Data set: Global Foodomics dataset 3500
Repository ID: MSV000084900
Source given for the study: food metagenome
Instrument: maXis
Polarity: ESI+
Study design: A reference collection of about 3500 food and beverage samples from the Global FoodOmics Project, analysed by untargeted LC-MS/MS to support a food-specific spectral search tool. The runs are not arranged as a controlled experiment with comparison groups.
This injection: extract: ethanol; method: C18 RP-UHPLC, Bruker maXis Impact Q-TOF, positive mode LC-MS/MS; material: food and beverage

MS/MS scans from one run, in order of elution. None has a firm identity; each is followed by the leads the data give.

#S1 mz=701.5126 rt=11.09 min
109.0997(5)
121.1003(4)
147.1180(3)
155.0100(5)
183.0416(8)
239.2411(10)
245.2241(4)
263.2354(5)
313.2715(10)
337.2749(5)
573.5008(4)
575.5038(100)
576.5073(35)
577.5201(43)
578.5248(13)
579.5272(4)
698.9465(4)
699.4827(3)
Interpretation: [M+H]+ of C39H73O8P; a weak lead is CCCCCC=CCC=CCCCCCCCC(=O)OCC(COP(=O)(O)OCC)OC(=O)CCCCCCCCCCCCCCC or something close to it. Confidence 0.53.
Peak assignments: 155.0100 C3H8O5P+; 183.0416 C5H12O5P+; 263.2354 C18H31O+; 313.2715 C19H37O3+; 337.2749 C21H37O3+; 575.5038 C37H67O4+; 577.5201 C37H69O4+
Candidates for C39H73O8P [M+H]+, with the chance of each: 1-palmitoyl-2-linoleoyl-glycero-3-phosphoethanol, CCCCCC=CCC=CCCCCCCCC(=O)OC(COC(=O)CCCCCCCCCCCCCCC)COP(=O)(O)OCC (0.30); CCCCCC=CCC=CCCCCCCCC(=O)OCC(COP(=O)(O)OCC)OC(=O)CCCCCCCCCCCCCCC (0.14); something else (0.56)

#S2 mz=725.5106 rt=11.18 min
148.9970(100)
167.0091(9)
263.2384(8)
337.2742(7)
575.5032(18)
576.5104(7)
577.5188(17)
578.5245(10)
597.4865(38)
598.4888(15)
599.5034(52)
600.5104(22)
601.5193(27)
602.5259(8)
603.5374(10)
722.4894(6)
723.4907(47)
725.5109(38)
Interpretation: Likely formula C39H75O8P ([M+Na]+, ion C39H75NaO8P+). Confidence 0.97.
Peak assignments: 148.9970 C2H7NaO4P+; 263.2384 C18H31O+; 337.2742 C21H37O3+; 599.5034 C37H68NaO4+; 601.5193 C37H70NaO4+; 725.5109 C39H75NaO8P+ (precursor)
Candidates for C39H75O8P [M+Na]+, with the chance of each: 1-palmitoyl-2-oleoyl-glycero-3-phosphoethanol, CCCCCCCCC=CCCCCCCCC(=O)OC(COC(=O)CCCCCCCCCCCCCCC)COP(=O)(O)OCC (0.30); CCCCCCCCC=CCCCCCCCC(=O)OCC(COP(=O)(O)OCC)OC(=O)CCCCCCCCCCCCCCC (0.11); something else (0.59)

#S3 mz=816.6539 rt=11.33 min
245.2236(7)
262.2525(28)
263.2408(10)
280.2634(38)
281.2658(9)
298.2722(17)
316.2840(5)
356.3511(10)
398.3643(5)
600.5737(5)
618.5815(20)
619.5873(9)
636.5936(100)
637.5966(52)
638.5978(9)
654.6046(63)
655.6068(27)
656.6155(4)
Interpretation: A weak lead: HexCer 40:1;O4, C46H89NO10, [M+H]+. Confidence 0.67.
Peak assignments: 262.2525 C18H32N+; 280.2634 C18H34NO+; 298.2722 C18H36NO2+; 316.2840 C18H38NO3+; 356.3511 C22H46NO2+; 398.3643 C24H48NO3+; 618.5815 C40H76NO3+; 636.5936 C40H78NO4+; 654.6046 C40H80NO5+; 656.6155 C40H82NO5+

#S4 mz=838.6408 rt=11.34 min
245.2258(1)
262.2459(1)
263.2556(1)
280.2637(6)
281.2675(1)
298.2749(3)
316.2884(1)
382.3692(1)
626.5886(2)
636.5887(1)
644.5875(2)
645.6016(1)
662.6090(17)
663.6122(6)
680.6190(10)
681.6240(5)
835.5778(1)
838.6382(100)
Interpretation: A weak lead: HexCer 40:1;O4, C46H89NO10, [M+Na]+. This ion alone may not settle the call. Confidence 0.60.
Peak assignments: 245.2258 C18H29+; 280.2637 C18H34NO+; 298.2749 C18H36NO2+; 382.3692 C24H48NO2+; 626.5886 C40H77NNaO2+; 645.6016 C39H81O6+; 838.6382 C46H89NNaO10+ (precursor)

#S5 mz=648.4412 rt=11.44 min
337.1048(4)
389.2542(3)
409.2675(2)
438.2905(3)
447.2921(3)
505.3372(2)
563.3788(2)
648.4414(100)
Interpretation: Best ion formula, uncertain: C39H63NNaO3S+. This scan alone may not settle the call.

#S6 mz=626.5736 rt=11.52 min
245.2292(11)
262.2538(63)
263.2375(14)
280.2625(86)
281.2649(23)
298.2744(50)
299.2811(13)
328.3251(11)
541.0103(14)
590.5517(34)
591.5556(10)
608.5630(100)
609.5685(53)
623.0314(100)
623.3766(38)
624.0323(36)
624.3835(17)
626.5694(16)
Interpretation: A weak lead: Cer 38:1;O4, C38H75NO5, [M+H]+. Confidence 0.58.
Peak assignments: 262.2538 C18H32N+; 263.2375 C18H31O+; 280.2625 C18H34NO+; 298.2744 C18H36NO2+; 590.5517 C38H72NO3+ loss of 2 H2O; 608.5630 C38H74NO4+ loss of H2O; 626.5694 C38H76NO5+ (precursor)

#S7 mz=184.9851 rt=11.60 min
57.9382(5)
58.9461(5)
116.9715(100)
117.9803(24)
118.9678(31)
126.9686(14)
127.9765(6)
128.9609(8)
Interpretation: Likely inorganic or metal-containing ion. Confidence 0.80.

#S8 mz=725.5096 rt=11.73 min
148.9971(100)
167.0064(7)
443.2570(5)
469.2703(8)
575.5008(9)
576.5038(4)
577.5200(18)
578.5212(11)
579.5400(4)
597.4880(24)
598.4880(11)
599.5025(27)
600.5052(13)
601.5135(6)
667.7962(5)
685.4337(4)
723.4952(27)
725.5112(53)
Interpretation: Likely formula C39H75O8P ([M+Na]+, ion C39H75NaO8P+). Likely class: Glycerophospholipids. Confidence 0.97.
Peak assignments: 148.9971 C2H7NaO4P+; 443.2570 C23H40O6P+; 469.2703 C23H43NaO6P+; 599.5025 C37H68NaO4+; 601.5135 C37H70NaO4+; 725.5112 C39H75NaO8P+ (precursor)
Candidates for C39H75O8P [M+Na]+, with the chance of each: 1-palmitoyl-2-oleoyl-glycero-3-phosphoethanol, CCCCCCCCC=CCCCCCCCC(=O)OC(COC(=O)CCCCCCCCCCCCCCC)COP(=O)(O)OCC (0.30); CCCCCCCCC=CCCCCCCCC(=O)OCC(COP(=O)(O)OCC)OC(=O)CCCCCCCCCCCCCCC (0.11); something else (0.59)

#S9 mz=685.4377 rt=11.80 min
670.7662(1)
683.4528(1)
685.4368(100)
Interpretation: Ion formula C42H63NaO4P+; adduct and structure open. This ion alone may not settle the call.

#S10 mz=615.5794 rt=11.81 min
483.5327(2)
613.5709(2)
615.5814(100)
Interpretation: Best ion formula, uncertain: C38H76N2NaO2+. This scan alone may not settle the call.

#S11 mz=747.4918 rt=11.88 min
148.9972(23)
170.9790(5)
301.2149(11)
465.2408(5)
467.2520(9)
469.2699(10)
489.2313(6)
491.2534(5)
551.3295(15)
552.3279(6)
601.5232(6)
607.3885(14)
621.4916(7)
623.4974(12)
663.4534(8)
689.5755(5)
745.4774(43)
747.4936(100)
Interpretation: Best ion formula, uncertain: C41H73NaO8P+.

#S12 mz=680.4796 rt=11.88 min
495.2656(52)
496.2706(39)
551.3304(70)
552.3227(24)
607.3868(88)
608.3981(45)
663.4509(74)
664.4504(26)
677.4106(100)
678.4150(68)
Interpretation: Best ion formula, uncertain: C42H67NO4P+. Confidence 0.72.
Peak assignments: 495.2656 C30H40O4P+; 496.2706 C30H41O4P+•; 551.3304 C34H48O4P+; 552.3227 C33H47NO4P+; 607.3868 C38H56O4P+ loss of C4H11N; 608.3981 C38H57O4P+•; 663.4509 C42H64O4P+ loss of NH3; 664.4504 C41H63NO4P+ loss of CH4

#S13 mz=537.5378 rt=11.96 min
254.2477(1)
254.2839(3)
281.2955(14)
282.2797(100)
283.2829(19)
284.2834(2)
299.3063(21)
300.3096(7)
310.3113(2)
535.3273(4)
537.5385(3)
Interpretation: [M+H]+ of C34H68N2O2; a weak lead is N-[2-(hexadecanoylamino)ethyl]hexadecanamide, CCCCCCCCCCCCCCCC(=O)NCCNC(=O)CCCCCCCCCCCCCCC or something close to it. Confidence 0.68.
Peak assignments: 281.2955 C18H37N2+; 282.2797 C18H36NO+; 299.3063 C18H39N2O+; 537.5385 C34H69N2O2+ (precursor)
Candidates for C34H68N2O2 [M+H]+, with the chance of each: N-[2-(hexadecanoylamino)ethyl]hexadecanamide, CCCCCCCCCCCCCCCC(=O)NCCNC(=O)CCCCCCCCCCCCCCC (0.68); something else (0.32)

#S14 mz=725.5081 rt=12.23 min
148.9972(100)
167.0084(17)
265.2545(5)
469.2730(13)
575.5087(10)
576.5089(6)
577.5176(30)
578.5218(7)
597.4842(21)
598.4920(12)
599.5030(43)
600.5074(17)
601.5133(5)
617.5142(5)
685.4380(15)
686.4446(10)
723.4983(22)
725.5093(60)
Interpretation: Likely formula C39H75O8P ([M+Na]+, ion C39H75NaO8P+). Confidence 0.97.
Peak assignments: 148.9972 C2H7NaO4P+; 167.0084 C2H9NaO5P+; 265.2545 C18H33O+; 599.5030 C37H68NaO4+; 725.5093 C39H75NaO8P+ (precursor)
Candidates for C39H75O8P [M+Na]+, with the chance of each: 1-palmitoyl-2-oleoyl-glycero-3-phosphoethanol, CCCCCCCCC=CCCCCCCCC(=O)OC(COC(=O)CCCCCCCCCCCCCCC)COP(=O)(O)OCC (0.30); CCCCCCCCC=CCCCCCCCC(=O)OCC(COP(=O)(O)OCC)OC(=O)CCCCCCCCCCCCCCC (0.11); something else (0.59)

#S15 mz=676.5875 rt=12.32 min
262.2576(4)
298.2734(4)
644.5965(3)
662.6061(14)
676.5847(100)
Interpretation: Ion formula C40H79NNaO5+; adduct and structure open. This ion alone may not settle the call.

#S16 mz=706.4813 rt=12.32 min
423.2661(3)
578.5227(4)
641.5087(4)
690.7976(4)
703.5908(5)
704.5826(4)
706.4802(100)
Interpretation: Best ion formula, uncertain: C40H69NO7P+. This scan alone may not settle the call.

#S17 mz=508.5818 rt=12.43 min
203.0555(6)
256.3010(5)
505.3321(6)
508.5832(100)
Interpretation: Best ion formula, uncertain: C35H74N+.

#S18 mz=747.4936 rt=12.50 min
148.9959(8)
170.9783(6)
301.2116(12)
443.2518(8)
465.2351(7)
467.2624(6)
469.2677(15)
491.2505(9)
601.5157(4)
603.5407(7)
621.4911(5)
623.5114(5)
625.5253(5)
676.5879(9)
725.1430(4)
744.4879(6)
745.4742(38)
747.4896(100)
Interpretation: Ion formula C41H73NaO8P+; adduct and structure open. This scan alone may not settle the call.

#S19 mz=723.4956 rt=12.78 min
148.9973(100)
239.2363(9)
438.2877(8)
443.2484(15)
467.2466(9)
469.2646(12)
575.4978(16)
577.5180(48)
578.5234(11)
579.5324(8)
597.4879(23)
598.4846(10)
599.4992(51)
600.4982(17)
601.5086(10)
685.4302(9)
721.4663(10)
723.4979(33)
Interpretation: [M+Na]+ of C39H73O8P; a weak lead is CCCCCC=CCC=CCCCCCCCC(=O)OCC(COP(=O)(O)OCC)OC(=O)CCCCCCCCCCCCCCC or something close to it. Confidence 0.51.
Peak assignments: 148.9973 C2H7NaO4P+; 239.2363 C16H31O+; 599.4992 C37H68NaO4+; 723.4979 C39H73NaO8P+ (precursor)
Candidates for C39H73O8P [M+Na]+, with the chance of each: 1-palmitoyl-2-linoleoyl-glycero-3-phosphoethanol, CCCCCC=CCC=CCCCCCCCC(=O)OC(COC(=O)CCCCCCCCCCCCCCC)COP(=O)(O)OCC (0.23); CCCCCC=CCC=CCCCCCCCC(=O)OCC(COP(=O)(O)OCC)OC(=O)CCCCCCCCCCCCCCC (0.11); CCCCCC=CCC=CCCCCCCCC(=O)OC(COC(=O)C(C)CCCCCCCCCCCCC)COP(=O)(O)OCC (0.08); CCCCC=CCC=CCCCCCCCC(=O)OC(COC(=O)CCCCCCCCCCCCCCCC)COP(=O)(O)OCC (0.04); CCCCCCC=CCC=CCCCCCCCC(=O)OC(COC(=O)CCCCCCCCCCCCCC)COP(=O)(O)OCC (0.03); something else (0.51)

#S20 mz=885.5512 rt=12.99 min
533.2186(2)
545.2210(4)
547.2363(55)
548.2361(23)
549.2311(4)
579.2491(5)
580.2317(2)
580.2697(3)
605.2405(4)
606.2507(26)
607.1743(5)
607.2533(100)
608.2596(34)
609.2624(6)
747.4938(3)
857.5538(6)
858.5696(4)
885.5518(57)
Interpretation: Likely formula C55H72N4O6 ([M+H]+, ion C55H73N4O6+). Confidence 0.89.
Peak assignments: 547.2363 C33H31N4O4+; 579.2491 C35H35N2O6+; 606.2507 C35H34N4O6+•; 607.2533 C35H35N4O6+; 857.5538 C54H73N4O5+ loss of CO; 885.5518 C55H73N4O6+ (precursor)
Candidates for C55H72N4O6 [M+H]+, with the chance of each: C=CC1=C(C)C2=NC1=CC1=NC(=C(CC)C1=CO)C=c1[nH]c3c(c1C)C(=O)C(C(=O)OC)C=3C1=NC(=C2)C(C)C1CCC(=O)OCC=C(C)CCCC(C)CCCC(C)CCCC(C)C (0.30); C=CC1=C(C)C2=NC1=CC1=NC(=CC3=NC4=C(C5=NC(=C2)C(C)C5CCC(=O)OCC=C(C)CCCC(C)CCCC(C)CCCC(C)C)C(O)(C(=O)OC)C(=O)C4=C3C)C(CC)=C1C (0.07); C=CC1=C2C=C3N=C(C=c4[nH]c5c(c4C)C(=O)C(C(=O)OC)C=5C4=NC(=CC(=N2)C1=CO)C(C)C4CCC(=O)OCC=C(C)CCCC(C)CCCC(C)CCCC(C)C)C(CC)=C3C (0.04); something else (0.59)

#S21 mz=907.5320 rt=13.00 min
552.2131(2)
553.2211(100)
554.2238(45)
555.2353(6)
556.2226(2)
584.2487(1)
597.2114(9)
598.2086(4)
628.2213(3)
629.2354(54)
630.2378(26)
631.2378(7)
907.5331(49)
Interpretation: Likely formula C55H72N4O6 ([M+Na]+, ion C55H72N4NaO6+). Confidence 0.72.
Peak assignments: 597.2114 C34H30N4NaO5+; 907.5331 C55H72N4NaO6+ (precursor)
Candidates for C55H72N4O6 [M+Na]+, with the chance of each: Pheophytin-b, C=Cc1c(C)c2cc3nc(c4c5[nH]c(cc6nc(cc1[nH]2)C(C=O)=C6CC)c(C)c5C(=O)C4C(=O)OC)C(CCC(=O)OCC=C(C)CCCC(C)CCCC(C)CCCC(C)C)C3C (0.23); C=CC1=C(C)C2=NC1=CC1=NC(=CC3=NC4=C(C5=NC(=C2)C(C)C5CC(O)C(=O)OCC=C(C)CCCC(C)CCCC(C)CCCC(C)C)C(C(=O)OC)C(=O)C4=C3C)C(CC)=C1C (0.04); something else (0.73)

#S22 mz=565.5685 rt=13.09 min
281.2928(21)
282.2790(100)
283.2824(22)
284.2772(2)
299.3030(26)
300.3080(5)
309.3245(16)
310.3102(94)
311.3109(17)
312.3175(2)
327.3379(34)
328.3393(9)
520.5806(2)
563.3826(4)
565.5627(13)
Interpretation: Likely N-[2-(hexadecanoylamino)ethyl]octadecanamide, CCCCCCCCCCCCCCCCCC(=O)NCCNC(=O)CCCCCCCCCCCCCCC or a close isomer (C36H72N2O2, [M+H]+). This scan alone may not settle the call. Confidence 0.72.
Peak assignments: 282.2790 C18H36NO+; 309.3245 C20H41N2+; 310.3102 C20H40NO+; 327.3379 C20H43N2O+; 565.5627 C36H73N2O2+ (precursor)
Candidates for C36H72N2O2 [M+H]+, with the chance of each: N-[2-(hexadecanoylamino)ethyl]octadecanamide, CCCCCCCCCCCCCCCCCC(=O)NCCNC(=O)CCCCCCCCCCCCCCC (0.72); something else (0.28)

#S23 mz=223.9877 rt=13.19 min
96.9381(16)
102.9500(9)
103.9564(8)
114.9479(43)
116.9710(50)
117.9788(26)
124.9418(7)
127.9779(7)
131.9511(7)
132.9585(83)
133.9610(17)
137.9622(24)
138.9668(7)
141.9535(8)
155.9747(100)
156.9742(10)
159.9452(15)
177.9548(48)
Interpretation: Likely inorganic or metal-containing ion. Confidence 0.80.

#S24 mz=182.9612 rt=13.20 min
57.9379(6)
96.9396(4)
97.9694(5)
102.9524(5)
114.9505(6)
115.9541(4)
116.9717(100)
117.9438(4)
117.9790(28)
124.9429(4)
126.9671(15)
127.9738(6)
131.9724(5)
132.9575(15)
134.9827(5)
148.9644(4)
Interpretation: Likely inorganic or metal-containing ion. Confidence 0.80.

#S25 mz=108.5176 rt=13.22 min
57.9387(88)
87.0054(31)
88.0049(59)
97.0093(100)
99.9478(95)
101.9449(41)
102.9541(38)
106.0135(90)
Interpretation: Likely inorganic or metal-containing ion. This scan alone may not settle the call. Confidence 0.77.

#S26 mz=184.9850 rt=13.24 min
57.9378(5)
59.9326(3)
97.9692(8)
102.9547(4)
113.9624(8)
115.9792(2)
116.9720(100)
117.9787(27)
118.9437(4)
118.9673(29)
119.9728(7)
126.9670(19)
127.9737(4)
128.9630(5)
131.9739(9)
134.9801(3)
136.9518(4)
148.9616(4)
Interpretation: Likely inorganic or metal-containing ion. Confidence 0.80.

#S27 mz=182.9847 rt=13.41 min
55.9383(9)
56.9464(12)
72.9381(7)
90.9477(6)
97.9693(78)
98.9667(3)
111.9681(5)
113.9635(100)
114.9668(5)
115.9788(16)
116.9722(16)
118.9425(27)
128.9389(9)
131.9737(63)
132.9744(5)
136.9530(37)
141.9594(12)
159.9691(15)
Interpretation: Likely inorganic or metal-containing ion. Confidence 0.80.
